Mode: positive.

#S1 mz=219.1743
> 57.070,27.8 [C4H9+]
> 90.055,3.4
> 116.997,4.2
> 135.007,5.2
> 154.971,11.8
> 163.112,10.6 [C11H15O+ (C4H8 lost)]
> 172.981,8.2
> 177.967,5.1
> 203.143,3.9 [C14H19O+ (CH4 lost)]
> 219.174,100.0 [precursor]
ID: Ion C15H23O+, likely [M+H]+ of C15H22O; structure open. (p = 0.86). Elutes at 385 s.

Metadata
Organism or sample type: Homo sapiens
Mass spectrometer: Q Exactive
Run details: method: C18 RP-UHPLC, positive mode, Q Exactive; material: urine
Project: IIN - Seed Urine Data
Accession: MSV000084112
